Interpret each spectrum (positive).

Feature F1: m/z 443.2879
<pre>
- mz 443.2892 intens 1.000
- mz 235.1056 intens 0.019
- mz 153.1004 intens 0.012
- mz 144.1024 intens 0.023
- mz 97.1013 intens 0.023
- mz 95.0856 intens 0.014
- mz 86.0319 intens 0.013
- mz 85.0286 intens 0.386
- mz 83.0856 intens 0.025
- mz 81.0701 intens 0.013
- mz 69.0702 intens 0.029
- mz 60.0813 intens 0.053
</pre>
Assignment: Ion formula probably C26H39N2O4+. This scan alone may not settle the call. Estimated probability 0.86. RT = 5.2 min

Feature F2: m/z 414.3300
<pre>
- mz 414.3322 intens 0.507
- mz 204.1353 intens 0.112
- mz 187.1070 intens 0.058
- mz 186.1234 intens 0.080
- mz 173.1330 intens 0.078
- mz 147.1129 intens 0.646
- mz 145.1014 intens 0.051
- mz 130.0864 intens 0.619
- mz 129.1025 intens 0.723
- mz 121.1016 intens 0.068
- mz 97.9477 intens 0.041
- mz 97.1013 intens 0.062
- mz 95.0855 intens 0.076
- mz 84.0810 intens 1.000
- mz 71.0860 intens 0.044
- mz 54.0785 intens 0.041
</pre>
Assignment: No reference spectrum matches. Formula: undetermined. By mass alone: 173.1330 C13H17+, 147.1129 C6H15N2O2+, 145.1014 C11H13+, 129.1025 C6H13N2O+, 121.1016 C9H13+, 97.1013 C7H13+, 95.0855 C7H11+, 84.0810 C5H10N+. Commonly read as 84.0810 (lysine or pipecolate immonium), though other structures fit. RT = 5.2 min

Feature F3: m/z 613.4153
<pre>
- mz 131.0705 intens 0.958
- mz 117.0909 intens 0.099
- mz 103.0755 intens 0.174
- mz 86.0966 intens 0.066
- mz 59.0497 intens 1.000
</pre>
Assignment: Ion formula probably C30H61O12+. This ion alone may not settle the call. Estimated probability 0.79. RT = 5.2 min

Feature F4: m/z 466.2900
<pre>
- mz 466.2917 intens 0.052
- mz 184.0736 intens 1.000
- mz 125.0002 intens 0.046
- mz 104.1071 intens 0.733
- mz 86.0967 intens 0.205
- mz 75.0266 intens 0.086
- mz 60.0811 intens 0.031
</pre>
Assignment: Ion C22H45NO7P+, likely [M+H]+ of C22H44NO7P; structure open. Likely class: Glycerophospholipids. Estimated probability 0.92. RT = 5.3 min

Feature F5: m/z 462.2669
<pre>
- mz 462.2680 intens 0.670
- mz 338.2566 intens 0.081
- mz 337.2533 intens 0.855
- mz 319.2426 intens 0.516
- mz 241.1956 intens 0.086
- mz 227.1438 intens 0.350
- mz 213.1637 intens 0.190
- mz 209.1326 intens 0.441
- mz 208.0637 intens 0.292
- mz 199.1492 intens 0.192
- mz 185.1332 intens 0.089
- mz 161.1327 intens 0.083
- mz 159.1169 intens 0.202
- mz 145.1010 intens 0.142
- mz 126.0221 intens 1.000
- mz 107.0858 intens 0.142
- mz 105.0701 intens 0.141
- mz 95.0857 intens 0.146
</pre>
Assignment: Ion formula probably C26H40NO4S+. Estimated probability 0.64. RT = 5.3 min

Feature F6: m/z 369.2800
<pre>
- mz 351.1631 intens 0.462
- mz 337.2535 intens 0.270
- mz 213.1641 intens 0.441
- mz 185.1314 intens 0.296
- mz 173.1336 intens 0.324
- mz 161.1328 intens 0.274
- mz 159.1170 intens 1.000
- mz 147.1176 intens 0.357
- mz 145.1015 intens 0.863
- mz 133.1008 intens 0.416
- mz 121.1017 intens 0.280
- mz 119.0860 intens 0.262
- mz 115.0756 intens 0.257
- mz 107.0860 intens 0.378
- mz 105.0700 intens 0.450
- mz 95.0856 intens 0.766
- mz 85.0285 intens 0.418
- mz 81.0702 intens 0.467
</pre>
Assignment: Fragments: 213.1641 C16H21+, 159.1170 C12H15+, 145.1015 C11H13+, 105.0700 C8H9+, 95.0856 C7H11+, 81.0702 C6H9+. Ion C25H37O2+, likely [M+H-2H2O]+ of C25H40O4; structure open. Estimated probability 0.70. RT = 5.3 min

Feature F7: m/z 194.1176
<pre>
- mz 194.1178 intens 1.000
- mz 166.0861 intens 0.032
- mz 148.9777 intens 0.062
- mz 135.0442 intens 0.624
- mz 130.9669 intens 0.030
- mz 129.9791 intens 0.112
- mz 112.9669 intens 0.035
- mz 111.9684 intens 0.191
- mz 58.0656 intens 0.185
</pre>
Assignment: Fragment formulas: 166.0861 C9H12NO2+, 135.0442 C8H7O2+, 58.0656 C3H8N+. Ion C11H16NO2+, likely [M]+ of C11H16NO2; structure open. Estimated probability 0.73. RT = 5.3 min.
Possible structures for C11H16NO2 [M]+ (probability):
- (4-carboxyphenyl)methyl-trimethylazanium, C[N+](C)(C)Cc1ccc(C(=O)O)cc1 51%
- none of these 49%

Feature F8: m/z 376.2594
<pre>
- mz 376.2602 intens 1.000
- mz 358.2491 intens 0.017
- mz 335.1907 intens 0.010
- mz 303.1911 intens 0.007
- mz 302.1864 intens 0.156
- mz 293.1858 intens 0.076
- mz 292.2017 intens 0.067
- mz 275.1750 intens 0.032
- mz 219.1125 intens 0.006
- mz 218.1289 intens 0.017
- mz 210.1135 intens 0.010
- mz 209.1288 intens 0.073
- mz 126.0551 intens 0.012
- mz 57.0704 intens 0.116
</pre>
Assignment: [M+H]+ of C21H33N3O3, probably CC(C)(C)C(=O)Nc1cc(NC(=O)C(C)(C)C)cc(NC(=O)C(C)(C)C)c1. Likely class: Benzene and substituted derivatives. Estimated probability 0.76. RT = 5.3 min.
Possible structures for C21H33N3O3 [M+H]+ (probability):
- CC(C)(C)C(=O)Nc1cc(NC(=O)C(C)(C)C)cc(NC(=O)C(C)(C)C)c1 76%
- none of these 24%

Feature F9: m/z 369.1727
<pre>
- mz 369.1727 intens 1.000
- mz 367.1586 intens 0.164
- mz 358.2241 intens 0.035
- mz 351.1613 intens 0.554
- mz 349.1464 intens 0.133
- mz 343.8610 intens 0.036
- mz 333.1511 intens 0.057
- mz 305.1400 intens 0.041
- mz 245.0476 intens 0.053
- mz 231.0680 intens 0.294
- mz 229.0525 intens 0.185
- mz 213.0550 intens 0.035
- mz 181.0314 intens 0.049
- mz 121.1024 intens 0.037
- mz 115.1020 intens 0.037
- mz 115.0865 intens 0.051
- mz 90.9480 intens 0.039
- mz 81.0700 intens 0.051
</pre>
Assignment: Reads as iron adduct ion (FeC18H33O4+). Estimated probability 0.64. RT = 5.3 min

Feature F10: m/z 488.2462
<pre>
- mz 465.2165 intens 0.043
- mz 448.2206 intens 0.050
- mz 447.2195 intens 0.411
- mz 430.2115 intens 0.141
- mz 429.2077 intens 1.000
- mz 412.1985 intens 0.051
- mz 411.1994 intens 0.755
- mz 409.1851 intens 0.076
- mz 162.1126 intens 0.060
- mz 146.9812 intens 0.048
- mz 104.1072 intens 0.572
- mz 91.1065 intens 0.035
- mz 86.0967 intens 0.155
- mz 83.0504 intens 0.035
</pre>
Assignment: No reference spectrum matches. Formula: undetermined. By mass alone: 104.1072 C5H14NO+, 86.0967 C5H12N+. Commonly read as 104.1072 (choline), 86.0967 (leucine or isoleucine immonium), though other structures fit. RT = 5.3 min

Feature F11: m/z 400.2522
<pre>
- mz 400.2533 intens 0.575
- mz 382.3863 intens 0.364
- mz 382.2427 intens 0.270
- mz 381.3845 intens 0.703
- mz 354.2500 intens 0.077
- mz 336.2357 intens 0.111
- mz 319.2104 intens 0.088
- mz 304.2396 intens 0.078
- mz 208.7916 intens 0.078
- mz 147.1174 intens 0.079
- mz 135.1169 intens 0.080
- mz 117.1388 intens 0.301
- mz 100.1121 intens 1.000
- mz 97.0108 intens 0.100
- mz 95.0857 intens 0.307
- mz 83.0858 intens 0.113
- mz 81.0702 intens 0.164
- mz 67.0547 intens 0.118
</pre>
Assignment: The ion is C21H38NO4S+. This scan alone may not settle the call. Estimated probability 0.93. RT = 5.4 min

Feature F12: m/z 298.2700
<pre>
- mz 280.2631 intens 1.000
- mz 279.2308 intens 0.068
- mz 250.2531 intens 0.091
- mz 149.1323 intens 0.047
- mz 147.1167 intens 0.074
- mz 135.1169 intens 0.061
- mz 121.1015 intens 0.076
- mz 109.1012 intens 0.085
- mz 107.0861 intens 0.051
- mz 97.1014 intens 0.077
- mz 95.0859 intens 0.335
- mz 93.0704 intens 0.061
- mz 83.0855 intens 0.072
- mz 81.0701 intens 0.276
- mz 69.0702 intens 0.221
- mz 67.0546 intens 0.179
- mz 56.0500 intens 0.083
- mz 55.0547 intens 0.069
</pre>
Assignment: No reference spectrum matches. Formula: undetermined. By mass alone: 97.1014 C7H13+, 95.0859 C7H11+, 83.0855 C6H11+, 81.0701 C6H9+, 69.0702 C5H9+, 67.0546 C5H7+, 56.0500 C3H6N+, 55.0547 C4H7+. RT = 5.4 min

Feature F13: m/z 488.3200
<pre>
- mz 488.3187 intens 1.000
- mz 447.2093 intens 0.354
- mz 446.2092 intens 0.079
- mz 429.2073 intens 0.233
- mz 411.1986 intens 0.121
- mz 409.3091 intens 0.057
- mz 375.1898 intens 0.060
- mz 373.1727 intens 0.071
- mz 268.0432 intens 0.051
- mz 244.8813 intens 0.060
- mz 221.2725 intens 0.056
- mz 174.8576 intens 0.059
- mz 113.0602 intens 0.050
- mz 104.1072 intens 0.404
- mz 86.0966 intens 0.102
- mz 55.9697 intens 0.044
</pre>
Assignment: Ion formula probably C29H46NO3S+. This ion alone may not settle the call. RT = 5.4 min

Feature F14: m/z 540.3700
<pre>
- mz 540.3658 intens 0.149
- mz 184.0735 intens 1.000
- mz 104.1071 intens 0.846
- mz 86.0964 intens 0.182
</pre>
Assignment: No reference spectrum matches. Formula: undetermined. By mass alone: 104.1071 C5H14NO+, 86.0964 C5H12N+. Commonly read as 104.1071 (choline), though other structures fit. RT = 5.5 min

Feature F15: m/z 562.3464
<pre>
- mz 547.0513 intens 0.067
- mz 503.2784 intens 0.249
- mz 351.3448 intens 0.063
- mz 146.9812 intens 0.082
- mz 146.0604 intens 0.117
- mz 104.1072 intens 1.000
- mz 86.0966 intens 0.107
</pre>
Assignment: Tentatively CCCCCCCCCCCCCCCCCC(=O)OCC(COP(=O)([O-])OCC[N+](C)(C)C)OO or a related isomer (C26H54NO8P, [M+Na]+). Likely class: Glycerophospholipids. This ion alone may not settle the call. Estimated probability 0.51. RT = 5.5 min

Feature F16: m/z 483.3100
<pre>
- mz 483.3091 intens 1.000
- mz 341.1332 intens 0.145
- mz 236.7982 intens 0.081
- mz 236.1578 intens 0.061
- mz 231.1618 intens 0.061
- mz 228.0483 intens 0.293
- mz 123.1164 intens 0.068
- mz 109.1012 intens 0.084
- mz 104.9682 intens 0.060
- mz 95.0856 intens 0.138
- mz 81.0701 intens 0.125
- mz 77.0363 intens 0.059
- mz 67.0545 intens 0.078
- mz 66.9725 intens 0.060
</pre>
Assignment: Ion formula probably C28H44NaO5+. This scan alone may not settle the call. RT = 5.5 min

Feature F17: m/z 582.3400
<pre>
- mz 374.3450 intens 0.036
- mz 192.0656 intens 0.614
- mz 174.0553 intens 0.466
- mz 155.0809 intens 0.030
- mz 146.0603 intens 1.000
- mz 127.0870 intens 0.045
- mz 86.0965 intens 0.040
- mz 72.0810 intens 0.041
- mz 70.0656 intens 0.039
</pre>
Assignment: Ion formula probably C34H48NO7+. Estimated probability 0.51. RT = 5.5 min

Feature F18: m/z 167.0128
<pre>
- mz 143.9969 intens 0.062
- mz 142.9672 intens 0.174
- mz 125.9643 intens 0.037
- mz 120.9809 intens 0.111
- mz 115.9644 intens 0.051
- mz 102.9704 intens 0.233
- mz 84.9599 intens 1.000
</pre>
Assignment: Reads as inorganic or metal-containing ion. Estimated probability 0.80. RT = 5.5 min

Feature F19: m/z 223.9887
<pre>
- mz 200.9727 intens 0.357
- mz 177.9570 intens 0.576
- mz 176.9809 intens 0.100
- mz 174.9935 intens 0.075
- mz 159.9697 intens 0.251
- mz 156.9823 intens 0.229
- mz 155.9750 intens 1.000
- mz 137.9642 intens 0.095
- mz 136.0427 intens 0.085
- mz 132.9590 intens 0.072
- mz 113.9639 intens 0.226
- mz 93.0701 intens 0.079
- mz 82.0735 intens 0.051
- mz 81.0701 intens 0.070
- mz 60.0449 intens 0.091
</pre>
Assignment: Reads as inorganic or metal-containing ion. Estimated probability 0.80. RT = 5.5 min

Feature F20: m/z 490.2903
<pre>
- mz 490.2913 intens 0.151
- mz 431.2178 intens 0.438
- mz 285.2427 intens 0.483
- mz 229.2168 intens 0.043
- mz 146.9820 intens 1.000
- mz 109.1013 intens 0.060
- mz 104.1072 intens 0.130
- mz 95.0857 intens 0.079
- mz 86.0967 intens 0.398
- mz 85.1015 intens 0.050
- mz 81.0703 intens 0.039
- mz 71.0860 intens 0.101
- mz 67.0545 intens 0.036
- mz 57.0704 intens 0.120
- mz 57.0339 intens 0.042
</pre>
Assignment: Tentatively the lipid LPC 14:0 (C22H46NO7P, [M+Na]+). Estimated probability 0.67. RT = 5.5 min

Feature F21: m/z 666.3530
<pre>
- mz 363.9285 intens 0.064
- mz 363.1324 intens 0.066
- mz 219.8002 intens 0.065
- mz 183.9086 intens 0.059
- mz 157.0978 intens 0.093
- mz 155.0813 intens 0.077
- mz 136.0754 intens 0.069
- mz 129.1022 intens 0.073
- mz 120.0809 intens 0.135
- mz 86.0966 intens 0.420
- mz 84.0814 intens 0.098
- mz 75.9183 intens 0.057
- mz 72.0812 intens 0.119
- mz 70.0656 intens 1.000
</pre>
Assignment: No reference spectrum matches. Formula: undetermined. By mass alone: 120.0809 C8H10N+, 86.0966 C5H12N+, 84.0814 C5H10N+, 72.0812 C4H10N+, 70.0656 C4H8N+. Commonly read as 86.0966 (leucine or isoleucine immonium), 70.0656 (proline immonium), though other structures fit. RT = 5.5 min

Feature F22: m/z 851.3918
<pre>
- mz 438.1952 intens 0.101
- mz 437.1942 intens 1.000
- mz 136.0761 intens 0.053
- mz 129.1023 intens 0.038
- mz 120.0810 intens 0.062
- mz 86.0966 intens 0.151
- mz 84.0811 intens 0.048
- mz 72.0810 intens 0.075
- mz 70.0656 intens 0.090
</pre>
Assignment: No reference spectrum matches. Formula: undetermined. By mass alone: 136.0761 C8H10NO+, 120.0810 C8H10N+, 86.0966 C5H12N+, 72.0810 C4H10N+, 70.0656 C4H8N+. Commonly read as 86.0966 (leucine or isoleucine immonium), though other structures fit. RT = 5.5 min

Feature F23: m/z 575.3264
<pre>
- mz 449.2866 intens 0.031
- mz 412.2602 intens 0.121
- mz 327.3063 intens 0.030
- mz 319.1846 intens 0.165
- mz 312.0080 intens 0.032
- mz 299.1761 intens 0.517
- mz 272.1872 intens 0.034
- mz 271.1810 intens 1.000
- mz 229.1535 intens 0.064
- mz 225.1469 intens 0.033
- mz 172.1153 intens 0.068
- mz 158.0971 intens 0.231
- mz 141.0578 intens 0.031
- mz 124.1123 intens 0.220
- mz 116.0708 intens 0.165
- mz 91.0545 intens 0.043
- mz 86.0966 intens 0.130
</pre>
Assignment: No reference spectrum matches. Formula: undetermined. By mass alone: 158.0971 C11H12N+, 124.1123 C8H14N+, 116.0708 C5H10NO2+, 86.0966 C5H12N+. RT = 5.5 min

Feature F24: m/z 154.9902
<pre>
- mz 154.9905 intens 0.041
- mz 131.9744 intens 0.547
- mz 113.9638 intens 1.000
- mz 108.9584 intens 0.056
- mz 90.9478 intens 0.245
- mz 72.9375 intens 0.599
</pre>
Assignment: Reads as inorganic or metal-containing ion. Estimated probability 0.80. RT = 5.6 min

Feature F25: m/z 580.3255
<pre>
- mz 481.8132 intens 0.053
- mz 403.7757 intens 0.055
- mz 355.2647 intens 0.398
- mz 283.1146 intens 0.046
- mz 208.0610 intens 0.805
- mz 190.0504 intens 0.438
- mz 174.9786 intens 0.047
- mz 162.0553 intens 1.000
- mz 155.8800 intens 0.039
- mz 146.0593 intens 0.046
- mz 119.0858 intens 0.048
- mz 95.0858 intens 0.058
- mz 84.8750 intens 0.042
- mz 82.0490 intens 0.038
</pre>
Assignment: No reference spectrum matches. Tentative formulas, best first: C27H51NO10P+ (score 0.67, explains 72%); C32H47NNaO7+ (score 0.13, explains 72%). If right, neutral C27H50NO10P, [M+H]+. Under C27H51NO10P+: fragment formulas: 355.2647 C24H35O2+, 208.0610 C10H10NO4+, 190.0504 C10H8NO3+, 162.0553 C9H8NO2+. RT = 5.6 min

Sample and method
Species: Mus musculus
MS platform: Q Exactive
Preparation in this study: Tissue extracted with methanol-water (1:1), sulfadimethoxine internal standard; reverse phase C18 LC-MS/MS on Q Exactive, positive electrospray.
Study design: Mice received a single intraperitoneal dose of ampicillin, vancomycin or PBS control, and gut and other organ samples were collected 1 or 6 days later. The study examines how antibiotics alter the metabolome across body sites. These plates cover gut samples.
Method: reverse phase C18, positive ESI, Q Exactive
Extract: methanol-water (1:1)
Project: ABX 3D Mouse Plates 1-16
Tags: 3DMouse
Repository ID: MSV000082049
